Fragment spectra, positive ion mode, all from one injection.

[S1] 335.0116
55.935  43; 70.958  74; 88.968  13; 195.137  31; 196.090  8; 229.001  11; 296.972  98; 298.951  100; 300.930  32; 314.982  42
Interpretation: Likely inorganic or metal-containing ion. Estimated probability 0.80.

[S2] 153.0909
67.054  33 C5H7+ loss of C4H6O2; 79.054  15 C6H7+ loss of C3H6O2; 80.945  22; 93.070  28 C7H9+ loss of C2H4O2; 95.049  81 C6H7O+ loss of C3H6O; 107.086  22 C8H11+ loss of CH2O2; 116.966  30; 130.982  100; 135.080  17 C9H11O+ loss of H2O; 153.091  14 precursor
Interpretation: The ion is C9H13O2+. Estimated probability 0.97.

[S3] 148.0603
56.050  5 C3H6N+ loss of C2H4O4; 65.006  2; 65.039  24; 70.015  10; 84.044  100 C4H6NO+ loss of CH2O2 + H2O; 102.055  6 C4H8NO2+ loss of CH2O2; 104.971  2; 121.028  10; 121.039  7; 135.153  2
Interpretation: [M+H]+ of C5H9NO4, probably glutamic acid, NC(CCC(=O)O)C(=O)O. Class: Carboxylic acids and derivatives. Estimated probability 0.84.
Possible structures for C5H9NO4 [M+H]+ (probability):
glutamic acid, NC(CCC(=O)O)C(=O)O (84%)
none of these (16%)

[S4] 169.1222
67.054  41 C5H7+ loss of C5H10O2; 69.070  26 C5H9+ loss of C5H8O2; 71.049  18 C4H7O+ loss of C6H10O; 80.945  51; 81.070  50 C6H9+ loss of C4H8O2; 85.028  18 C4H5O2+ loss of C6H12; 93.057  19; 109.101  43 C8H13+ loss of C2H4O2; 116.966  100; 144.961  21
Interpretation: The ion is C10H17O2+. Estimated probability 0.93.

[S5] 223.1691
67.054  66 C5H7+ loss of C9H16O2; 79.054  84 C6H7+ loss of C8H16O2; 81.070  60 C6H9+ loss of C8H14O2; 93.070  89 C7H9+ loss of C7H14O2; 95.085  76 C7H11+ loss of C7H12O2; 96.938  53; 116.966  66; 130.982  80; 155.975  100; 209.011  72
Interpretation: C14H23O2+; most likely C14H22O2 as [M+H]+. No structure assigned. Estimated probability 0.84.

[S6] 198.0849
53.036  4; 55.935  17; 74.097  7 C4H12N+ loss of C2HN2NaO3; 138.052  67 C5H9NNaO2+ loss of CH4N2O; 153.063  89 C5H10N2NaO2+ loss of CH3NO; 155.079  18 C5H12N2NaO2+ loss of HNCO; 166.916  9; 181.057  13; 195.089  10; 198.085  100 precursor
Interpretation: [M+Na]+ of C6H13N3O3; best candidate, uncertain: Citrulline, NC(=O)NCCCC(N)C(=O)O. The call may need more than this one scan. Estimated probability 0.60.
Possible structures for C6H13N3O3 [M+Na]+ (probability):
Citrulline, NC(=O)NCCCC(N)C(=O)O (60%)
none of these (40%)

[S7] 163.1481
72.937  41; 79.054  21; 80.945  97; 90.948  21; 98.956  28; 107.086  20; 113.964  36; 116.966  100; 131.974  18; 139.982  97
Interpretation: Best ion formula, uncertain: C12H19+. The call may need more than this one scan. Much of the strong signal is not assigned to this ion.

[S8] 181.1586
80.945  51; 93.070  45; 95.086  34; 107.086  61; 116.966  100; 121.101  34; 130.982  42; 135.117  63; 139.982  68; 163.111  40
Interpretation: The ion is C12H21O+.

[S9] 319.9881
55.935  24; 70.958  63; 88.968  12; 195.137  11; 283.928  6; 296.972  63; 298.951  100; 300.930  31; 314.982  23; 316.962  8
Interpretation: Likely inorganic or metal-containing ion. Estimated probability 0.80.

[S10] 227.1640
55.055  46 C4H7+ loss of C9H16O3; 57.070  67 C4H9+ loss of C9H14O3; 67.054  93 C5H7+ loss of C8H16O3; 69.070  25 C5H9+ loss of C8H14O3; 81.070  74 C6H9+ loss of C7H14O3; 83.086  36 C6H11+ loss of C7H12O3; 95.086  100 C7H11+ loss of C6H12O3; 100.112  23; 109.101  53 C8H13+ loss of C5H10O3; 127.112  28 C8H15O+ loss of C5H8O2
Interpretation: C13H23O3+; most likely C13H22O3 as [M+H]+. No structure assigned. Estimated probability 0.73.

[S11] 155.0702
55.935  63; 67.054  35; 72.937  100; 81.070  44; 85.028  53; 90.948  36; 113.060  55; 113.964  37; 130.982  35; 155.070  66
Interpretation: Best ion formula, uncertain: C8H11O3+.

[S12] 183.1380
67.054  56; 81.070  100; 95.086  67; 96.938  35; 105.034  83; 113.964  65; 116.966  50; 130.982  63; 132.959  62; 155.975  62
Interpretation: C11H19O2+; most likely C11H18O2 as [M+H]+. No structure assigned. Much of the strong signal is not assigned to this ion.

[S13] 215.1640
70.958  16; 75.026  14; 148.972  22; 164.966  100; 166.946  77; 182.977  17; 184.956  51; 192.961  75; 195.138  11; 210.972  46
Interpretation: Best ion formula, uncertain: C12H23O3+. The call may need more than this one scan. Much of the strong signal is not assigned to this ion.

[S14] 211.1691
55.055  100 C4H7+ loss of C9H16O2; 67.054  71 C5H7+ loss of C8H16O2; 71.049  46 C4H7O+ loss of C9H16O; 81.070  75 C6H9+ loss of C7H14O2; 83.086  39 C6H11+ loss of C7H12O2; 91.054  34 C7H7+ loss of C6H16O2; 95.085  68 C7H11+ loss of C6H12O2; 111.044  40 C6H7O2+ loss of C7H16; 116.966  63; 144.961  35
Interpretation: Probably FA 13:1;O, C13H24O3, as [M+H-H2O]+. Estimated probability 0.70.

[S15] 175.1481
79.054  15 C6H7+ loss of C7H12; 81.070  18 C6H9+ loss of C7H10; 91.054  34 C7H7+ loss of C6H12; 93.070  14 C7H9+ loss of C6H10; 98.984  100; 105.070  32 C8H9+ loss of C5H10; 119.086  30 C9H11+ loss of C4H8; 133.101  25 C10H13+ loss of C3H6; 147.117  10 C11H15+ loss of C2H4; 175.148  43 precursor
Interpretation: The ion is C13H19+. Estimated probability 0.98.
Possible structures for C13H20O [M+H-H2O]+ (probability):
Ionone, CC(=O)C=CC1C(C)=CCCC1(C)C (10%)
2,4,7-Tridecatrienal, CCCCCC=CCC=CC=CC=O (6%)
CCC=CC=CC=CC=CC(O)CC (in silico) (4%)
6-prop-1-en-2-yl-2,3,4,4a,5,6,7,8-octahydronaphthalen-2-ol, C=C(C)C1CCC2=CC(O)CCC2C1 (4%)
C=CC=CCC(O)C=CC=CCCC (in silico) (3%)
none of these (73%)

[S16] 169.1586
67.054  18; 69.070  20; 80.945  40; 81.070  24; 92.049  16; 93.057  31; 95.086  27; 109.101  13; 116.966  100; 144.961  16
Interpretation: C11H21O+; most likely C11H20O as [M+H]+. No structure assigned. Much of the strong signal is not assigned to this ion.

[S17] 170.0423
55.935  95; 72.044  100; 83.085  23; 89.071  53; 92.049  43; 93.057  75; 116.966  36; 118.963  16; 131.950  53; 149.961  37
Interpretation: Fragments with one fitting formula: 72.044 C3H6NO+.

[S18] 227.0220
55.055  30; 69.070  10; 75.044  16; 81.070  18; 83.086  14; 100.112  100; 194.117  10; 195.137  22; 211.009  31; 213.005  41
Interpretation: Fragments with one fitting formula: 75.044 C3H7O2+, 69.070 C5H9+, 55.055 C4H7+.

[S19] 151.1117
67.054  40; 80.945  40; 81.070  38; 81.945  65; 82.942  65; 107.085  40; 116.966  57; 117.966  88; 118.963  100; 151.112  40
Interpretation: The ion is C10H15O+. Much of the strong signal is not assigned to this ion.

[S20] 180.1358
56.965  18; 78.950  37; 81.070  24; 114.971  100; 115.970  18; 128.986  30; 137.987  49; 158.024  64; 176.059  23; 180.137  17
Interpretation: Unassigned.

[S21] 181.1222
80.945  42; 93.070  30 C7H9+ loss of C4H8O2; 107.086  41 C8H11+ loss of C3H6O2; 116.966  69; 121.101  25 C9H13+ loss of C2H4O2; 130.982  31; 135.117  43 C10H15+ loss of CH2O2; 139.982  50; 163.112  26 C11H15O+ loss of H2O; 181.122  100 precursor
Interpretation: The ion is C11H17O2+. Estimated probability 0.97.

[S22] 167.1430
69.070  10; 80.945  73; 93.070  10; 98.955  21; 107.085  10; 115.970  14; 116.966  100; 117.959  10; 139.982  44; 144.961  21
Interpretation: Best ion formula, uncertain: C11H19O+. Much of the strong signal is not assigned to this ion.

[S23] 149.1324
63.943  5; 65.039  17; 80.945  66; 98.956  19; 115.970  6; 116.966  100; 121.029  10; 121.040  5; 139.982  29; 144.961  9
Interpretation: Best ion formula, uncertain: C11H17+. The call may need more than this one scan. Much of the strong signal is not assigned to this ion.

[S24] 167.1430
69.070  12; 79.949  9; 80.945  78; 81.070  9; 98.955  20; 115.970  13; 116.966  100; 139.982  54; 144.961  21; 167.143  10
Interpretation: Best ion formula, uncertain: C11H19O+. Much of the strong signal is not assigned to this ion.

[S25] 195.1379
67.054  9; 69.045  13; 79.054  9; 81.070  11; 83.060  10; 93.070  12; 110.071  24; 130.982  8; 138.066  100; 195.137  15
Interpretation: Best ion formula, uncertain: C12H19O2+. The call may need more than this one scan.

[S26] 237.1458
67.054  50 C5H7+ loss of C7H15NaO3; 79.054  100 C6H7+ loss of C6H15NaO3; 81.070  67 C6H9+ loss of C6H13NaO3; 85.101  47 C6H13+ loss of C6H9NaO3; 91.054  39 C7H7+ loss of C5H15NaO3; 93.070  52 C7H9+ loss of C5H13NaO3; 95.086  44 C7H11+ loss of C5H11NaO3; 97.065  34 C6H9O+ loss of C6H13NaO2; 107.085  54 C8H11+ loss of C4H11NaO3; 113.096  46 C7H13O+ loss of C5H9NaO2
Interpretation: Best ion formula, uncertain: C12H22NaO3+. The call may need more than this one scan. Estimated probability 0.77.

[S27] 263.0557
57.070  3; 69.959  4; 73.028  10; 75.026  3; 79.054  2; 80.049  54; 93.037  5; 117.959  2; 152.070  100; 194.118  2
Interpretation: Fragments with one fitting formula: 80.049 C5H6N+, 73.028 C3H5O2+. Candidate ion formulas, none certain: C11H13ClN2NaO2+, score 0.09.

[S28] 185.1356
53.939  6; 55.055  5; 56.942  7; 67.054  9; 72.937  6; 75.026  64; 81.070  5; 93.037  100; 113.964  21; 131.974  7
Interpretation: Fragments with one fitting formula: 81.070 C6H9+, 67.054 C5H7+.

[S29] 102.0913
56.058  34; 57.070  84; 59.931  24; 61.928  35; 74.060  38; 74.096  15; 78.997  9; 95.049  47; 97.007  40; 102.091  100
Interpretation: The ion is C5H12NO+.

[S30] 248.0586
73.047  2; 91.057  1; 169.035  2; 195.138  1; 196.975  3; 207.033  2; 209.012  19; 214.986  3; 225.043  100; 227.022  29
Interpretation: Likely siloxane background ion. Estimated probability 0.95.

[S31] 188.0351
124.036  44 C4H7NNaO2+ loss of CH4OS; 124.958  28; 132.065  100 C5H10NO3+ loss of HNaS; 156.959  31; 175.976  31; 188.034  34 precursor
Interpretation: [M+Na]+ of C5H11NO3S, probably Methionine sulfoxide, C[S+]([O-])CCC(N)C(=O)O. Estimated probability 0.71.
Possible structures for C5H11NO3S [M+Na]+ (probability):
Methionine sulfoxide, C[S+]([O-])CCC(N)C(=O)O (71%)
none of these (29%)

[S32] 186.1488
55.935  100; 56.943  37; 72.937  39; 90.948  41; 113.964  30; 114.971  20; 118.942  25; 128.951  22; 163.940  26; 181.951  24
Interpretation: Best ion formula, uncertain: C10H20NO2+. Much of the strong signal is not assigned to this ion.

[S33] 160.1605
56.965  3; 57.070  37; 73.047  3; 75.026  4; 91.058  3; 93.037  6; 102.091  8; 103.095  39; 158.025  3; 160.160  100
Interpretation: Unassigned.

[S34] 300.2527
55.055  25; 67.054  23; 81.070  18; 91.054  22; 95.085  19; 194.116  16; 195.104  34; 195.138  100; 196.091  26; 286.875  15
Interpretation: Fragments with one fitting formula: 95.085 C7H11+, 91.054 C7H7+, 81.070 C6H9+, 67.054 C5H7+, 55.055 C4H7+. Often a marker: 91.054 (benzyl or tropylium); isomers are possible.
